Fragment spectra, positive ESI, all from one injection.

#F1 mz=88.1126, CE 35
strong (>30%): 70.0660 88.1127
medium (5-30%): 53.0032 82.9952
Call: Ion formula probably C5H14N+. Retention time: 3.8 min.

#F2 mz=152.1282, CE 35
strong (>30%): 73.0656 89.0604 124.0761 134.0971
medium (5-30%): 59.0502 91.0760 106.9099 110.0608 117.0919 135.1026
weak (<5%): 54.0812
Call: Tentatively 2-(2-Ethoxyethoxy)ethanol, CCOCCOCCO or a related isomer (C6H14O3, [M+NH4]+). Likely class: Organooxygen compounds. The spectrum may be mixed. Retention time: 3.8 min.
Peaks: 59.0502 = C3H7O+; 73.0656 = C4H9O+; 89.0604 = C4H9O2+; 91.0760 = C4H11O2+; 117.0919 = C6H13O2+
Possible structures for C6H14O3 [M+NH4]+ (probability): 2-(2-Ethoxyethoxy)ethanol, CCOCCOCCO, p=49%; none of these, p=51%

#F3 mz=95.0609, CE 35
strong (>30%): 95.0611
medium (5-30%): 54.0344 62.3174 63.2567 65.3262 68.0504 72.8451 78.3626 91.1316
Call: Ion formula C5H7N2+; adduct and structure open. Retention time: 3.9 min.

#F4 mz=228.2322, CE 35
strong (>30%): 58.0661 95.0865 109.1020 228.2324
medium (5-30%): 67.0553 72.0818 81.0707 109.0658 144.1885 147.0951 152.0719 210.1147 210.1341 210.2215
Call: Ion formula probably C14H30NO+. The spectrum may be mixed. Retention time: 3.9 min.
Peaks: 58.0661 = C3H8N+; 67.0553 = C5H7+; 72.0818 = C4H10N+; 81.0707 = C6H9+; 95.0865 = C7H11+; 109.1020 = C8H13+; 210.2215 = C14H28N+; 228.2324 = C14H30NO+ (precursor)

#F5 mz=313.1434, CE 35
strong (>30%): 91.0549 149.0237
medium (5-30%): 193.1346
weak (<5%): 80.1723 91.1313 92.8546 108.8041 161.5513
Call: [M+H]+ of C19H20O4; probably Benzyl butyl phthalate, CCCCOC(=O)c1ccccc1C(=O)OCc1ccccc1 or a near isomer. Likely class: Benzene and substituted derivatives. Retention time: 4.0 min.
Peaks: 91.0549 = C7H7+; 149.0237 = C8H5O3+
Possible structures for C19H20O4 [M+H]+ (probability): Benzyl butyl phthalate, CCCCOC(=O)c1ccccc1C(=O)OCc1ccccc1, p=86%; none of these, p=14%

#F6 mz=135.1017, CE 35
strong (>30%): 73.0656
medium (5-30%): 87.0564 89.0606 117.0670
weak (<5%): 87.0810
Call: Tentatively 2-(2-Ethoxyethoxy)ethanol, CCOCCOCCO (C6H14O3, [M+H]+). Likely class: Organooxygen compounds. Retention time: 4.0 min.
Peaks: 73.0656 = C4H9O+; 87.0810 = C5H11O+; 89.0606 = C4H9O2+
Possible structures for C6H14O3 [M+H]+ (probability): 2-(2-Ethoxyethoxy)ethanol, CCOCCOCCO, p=60%; 2-(3-methoxypropoxy)ethanol, COCCCOCCO, p=3%; none of these, p=37%

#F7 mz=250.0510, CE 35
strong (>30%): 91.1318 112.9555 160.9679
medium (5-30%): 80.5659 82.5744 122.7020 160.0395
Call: Ion formula C7H17KNO4S+; adduct and structure open. This ion alone may not settle the call. Much of the strong signal is not assigned to this ion. Retention time: 4.0 min.

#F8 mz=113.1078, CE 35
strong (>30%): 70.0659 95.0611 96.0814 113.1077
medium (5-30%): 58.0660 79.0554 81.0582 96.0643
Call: Likely formula C6H12N2 ([M+H]+, ion C6H13N2+). Retention time: 4.0 min.
Peaks: 58.0660 = C3H8N+; 70.0659 = C4H8N+; 96.0814 = C6H10N+; 113.1077 = C6H13N2+ (precursor)

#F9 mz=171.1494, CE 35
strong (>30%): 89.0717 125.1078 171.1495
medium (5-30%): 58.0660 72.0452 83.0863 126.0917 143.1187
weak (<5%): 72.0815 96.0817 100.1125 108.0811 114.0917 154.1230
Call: Likely formula C9H18N2O ([M+H]+, ion C9H19N2O+). The spectrum may be mixed. Retention time: 4.2 min.
Peaks: 58.0660 = C3H8N+; 72.0452 = C3H6NO+; 83.0863 = C6H11+; 89.0717 = C3H9N2O+; 125.1078 = C7H13N2+; 126.0917 = C7H12NO+; 143.1187 = C7H15N2O+; 171.1495 = C9H19N2O+ (precursor)

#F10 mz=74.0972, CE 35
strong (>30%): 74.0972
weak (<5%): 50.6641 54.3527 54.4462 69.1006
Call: Ion formula C4H12N+; adduct and structure open. Possibly formed in the source. Retention time: 4.2 min.

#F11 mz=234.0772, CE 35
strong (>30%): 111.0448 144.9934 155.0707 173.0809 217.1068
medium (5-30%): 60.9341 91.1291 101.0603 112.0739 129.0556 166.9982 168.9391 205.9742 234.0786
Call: Likely formula C7H17NO4S ([M+Na]+, ion C7H17NNaO4S+). Likely class: Organic sulfonic acids and derivatives. Retention time: 4.2 min.
Peaks: 101.0603 = C5H9O2+; 111.0448 = C6H7O2+; 112.0739 = C4H11NNaO+; 129.0556 = C6H9O3+; 144.9934 = C3H6NaO3S+; 173.0809 = C6H14NaO4+; 234.0786 = C7H17NNaO4S+ (precursor)
Possible structures for C7H17NO4S [M+Na]+ (probability): C[N+](C)(CCO)CCCS(=O)(=O)[O-], p=34%; none of these, p=66%

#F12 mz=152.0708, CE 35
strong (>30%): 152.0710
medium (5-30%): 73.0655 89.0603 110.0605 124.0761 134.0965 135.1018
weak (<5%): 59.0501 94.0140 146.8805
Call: Ion formula C8H10NO2+; adduct and structure open. The spectrum may be mixed. Retention time: 4.3 min.

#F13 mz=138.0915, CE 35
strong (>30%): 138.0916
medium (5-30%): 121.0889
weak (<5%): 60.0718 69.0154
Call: Ion formula probably C8H12NO+. Retention time: 4.3 min.

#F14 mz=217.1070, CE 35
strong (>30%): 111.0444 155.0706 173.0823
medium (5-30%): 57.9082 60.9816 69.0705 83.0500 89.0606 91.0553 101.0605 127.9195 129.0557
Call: Likely formula C10H16O5 ([M+H]+, ion C10H17O5+). Retention time: 4.3 min.
Peaks: 69.0705 = C5H9+; 83.0500 = C5H7O+; 89.0606 = C4H9O2+; 91.0553 = C7H7+; 101.0605 = C5H9O2+; 111.0444 = C6H7O2+; 129.0557 = C6H9O3+; 155.0706 = C8H11O3+; 173.0823 = C8H13O4+
Possible structures (probability): Lactone G (AA-DEG), O=C1CCCCC(=O)OCCOCCO1 as [M+H]+, p=30%; bis(2-hydroxyethyl) hexanedioate, O=C(CCCCC(=O)OCCO)OCCO as [M+H-H2O]+, p=17%; none of these, p=53%

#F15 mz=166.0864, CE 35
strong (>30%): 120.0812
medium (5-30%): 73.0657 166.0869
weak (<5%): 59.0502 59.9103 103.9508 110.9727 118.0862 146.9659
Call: Likely Phenylalanine, NC(Cc1ccccc1)C(=O)O (C9H11NO2, [M+H]+). Retention time: 4.3 min.
Peaks: 73.0657 = C4H9O+; 120.0812 = C8H10N+ phenylalanine immonium; 166.0869 = C9H12NO2+ (precursor)
Possible structures for C9H11NO2 [M+H]+ (probability): Phenylalanine, NC(Cc1ccccc1)C(=O)O, p=79%; phenyl-Alanine, CC(Nc1ccccc1)C(=O)O, p=6%; none of these, p=15%

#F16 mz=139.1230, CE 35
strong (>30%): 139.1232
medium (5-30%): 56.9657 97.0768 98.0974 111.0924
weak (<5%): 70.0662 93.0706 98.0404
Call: Ion formula probably C8H15N2+. This spectrum alone may not be enough to confirm it. Retention time: 4.4 min.
Peaks: 70.0662 = C4H8N+; 93.0706 = C7H9+; 97.0768 = C5H9N2+; 98.0974 = C6H12N+; 111.0924 = C6H11N2+; 139.1232 = C8H15N2+ (precursor)

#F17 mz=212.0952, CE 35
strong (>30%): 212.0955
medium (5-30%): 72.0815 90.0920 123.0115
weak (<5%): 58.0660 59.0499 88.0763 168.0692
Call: Ion formula C7H18NO4S+; adduct and structure open. Likely class: Organic sulfonic acids and derivatives. Retention time: 4.5 min.
Peaks: 72.0815 = C4H10N+; 90.0920 = C4H12NO+; 123.0115 = C3H7O3S+; 168.0692 = C5H14NO3S+; 212.0955 = C7H18NO4S+ (precursor)
Possible structures for C7H17NO4S [M+H]+ (probability): C[N+](C)(CCO)CCCS(=O)(=O)[O-], p=30%; none of these, p=70%

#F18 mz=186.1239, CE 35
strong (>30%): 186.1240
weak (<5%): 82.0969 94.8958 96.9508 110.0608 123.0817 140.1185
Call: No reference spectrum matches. Formula candidates: C8H16N3O2+ (62% of fragment height). The first would be C8H15N3O2 as [M+H]+. Assuming C8H16N3O2+: assigned ions: 140.1185 C7H14N3+, 110.0608 C6H8NO+. Neutral losses: CH2O2 to 140.1185. Retention time: 4.5 min.

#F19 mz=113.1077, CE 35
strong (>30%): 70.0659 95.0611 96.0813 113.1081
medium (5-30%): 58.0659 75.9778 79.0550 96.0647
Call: Likely formula C6H12N2 ([M+H]+, ion C6H13N2+). Retention time: 4.5 min.
Peaks: 58.0659 = C3H8N+; 70.0659 = C4H8N+; 96.0813 = C6H10N+; 113.1081 = C6H13N2+ (precursor)

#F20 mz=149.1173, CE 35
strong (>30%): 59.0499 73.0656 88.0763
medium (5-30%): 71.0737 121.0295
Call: Likely formula C7H16O3 ([M+H]+, ion C7H17O3+). Likely class: Organooxygen compounds. The spectrum may be mixed. Retention time: 4.5 min.
Peaks: 59.0499 = C3H7O+; 73.0656 = C4H9O+

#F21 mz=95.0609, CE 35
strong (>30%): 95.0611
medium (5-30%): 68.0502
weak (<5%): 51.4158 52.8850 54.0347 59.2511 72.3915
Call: Likely formula C5H6N2 ([M+H]+, ion C5H7N2+). Retention time: 4.6 min.
Peaks: 54.0347 = C3H4N+; 68.0502 = C4H6N+; 95.0611 = C5H7N2+ (precursor)
Possible structures for C5H6N2 [M+H]+ (probability): 1-Vinylimidazole, C=Cn1ccnc1, p=13%; 3-Pyridinamine, Nc1cccnc1, p=4%; none of these, p=83%

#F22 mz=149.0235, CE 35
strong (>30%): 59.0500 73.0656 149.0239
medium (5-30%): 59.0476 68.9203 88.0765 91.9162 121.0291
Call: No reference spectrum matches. Formula: undetermined. The spectrum may be mixed. Retention time: 4.6 min.

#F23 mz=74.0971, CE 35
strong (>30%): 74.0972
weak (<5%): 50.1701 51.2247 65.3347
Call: Ion formula C4H12N+; adduct and structure open. Possibly formed in the source. Retention time: 4.6 min.

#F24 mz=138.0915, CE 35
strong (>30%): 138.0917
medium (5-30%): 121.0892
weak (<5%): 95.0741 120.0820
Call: Likely formula C8H11NO ([M+H]+, ion C8H12NO+). Retention time: 4.7 min.
Peaks: 120.0820 = C8H10N+; 138.0917 = C8H12NO+ (precursor)
Possible structures (probability): 1-hydroxy-3,4,5-trimethylpyridin-1-ium, Cc1c[n+](O)cc(C)c1C as [M]+, p=12%; 2,4,5-trimethyl-1-oxidopyridin-1-ium, Cc1cc(C)[n+]([O-])cc1C as [M+H]+, p=5%; 2,4,6-Trimethylpyridine 1-oxide, Cc1cc(C)[n+]([O-])c(C)c1 as [M+H]+, p=4%; 1-hydroxy-2,3,6-trimethylpyridin-1-ium, Cc1ccc(C)[n+](O)c1C as [M]+, p=3%; none of these, p=76%

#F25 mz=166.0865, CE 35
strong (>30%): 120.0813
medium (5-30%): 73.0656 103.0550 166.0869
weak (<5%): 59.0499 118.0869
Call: Likely formula C9H11NO2 ([M+H]+, ion C9H12NO2+). Retention time: 4.7 min.
Peaks: 73.0656 = C4H9O+; 103.0550 = C8H7+; 120.0813 = C8H10N+; 166.0869 = C9H12NO2+ (precursor)
Possible structures for C9H11NO2 [M+H]+ (probability): Phenylalanine, NC(Cc1ccccc1)C(=O)O, p=36%; none of these, p=64%

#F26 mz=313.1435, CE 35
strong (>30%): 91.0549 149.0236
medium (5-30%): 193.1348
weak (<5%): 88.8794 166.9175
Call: [M+H]+ of C19H20O4; probably Benzyl butyl phthalate, CCCCOC(=O)c1ccccc1C(=O)OCc1ccccc1 or a near isomer. Likely class: Benzene and substituted derivatives. Retention time: 4.7 min.
Peaks: 91.0549 = C7H7+; 149.0236 = C8H5O3+
Possible structures for C19H20O4 [M+H]+ (probability): Benzyl butyl phthalate, CCCCOC(=O)c1ccccc1C(=O)OCc1ccccc1, p=86%; none of these, p=14%

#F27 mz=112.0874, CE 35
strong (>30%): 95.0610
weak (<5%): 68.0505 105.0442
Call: Likely formula C5H9N3 ([M+H]+, ion C5H10N3+). Retention time: 4.7 min.
Peaks: 95.0610 = C5H7N2+
Possible structures for C5H9N3 [M+H]+ (probability): Betazole, NCCc1ccn[nH]1, p=36%; Histamine, NCCc1c[nH]cn1, p=5%; none of these, p=59%

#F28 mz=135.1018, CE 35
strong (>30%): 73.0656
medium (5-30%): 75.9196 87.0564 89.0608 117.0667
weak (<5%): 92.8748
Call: Tentatively 2-(2-Ethoxyethoxy)ethanol, CCOCCOCCO (C6H14O3, [M+H]+). Likely class: Organooxygen compounds. Retention time: 4.7 min.
Peaks: 73.0656 = C4H9O+; 89.0608 = C4H9O2+
Possible structures for C6H14O3 [M+H]+ (probability): 2-(2-Ethoxyethoxy)ethanol, CCOCCOCCO, p=53%; none of these, p=47%

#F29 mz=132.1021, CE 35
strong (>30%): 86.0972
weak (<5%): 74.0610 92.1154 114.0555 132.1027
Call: Likely formula C6H13NO2 ([M+H]+, ion C6H14NO2+). Retention time: 4.8 min.
Peaks: 74.0610 = C3H8NO+; 86.0972 = C5H12N+; 132.1027 = C6H14NO2+ (precursor)
Possible structures for C6H13NO2 [M+H]+ (probability): Isoleucine, CCC(C)C(N)C(=O)O, p=30%; Leucine, CC(C)CC(N)C(=O)O, p=6%; none of these, p=64%

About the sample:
Organism: Mus musculus
Acquired on: Thermo Q Exactive Orbitrap
Material: primary NK cells from spleen
Treatment: IL-2 and IL-15 stimulation
Project: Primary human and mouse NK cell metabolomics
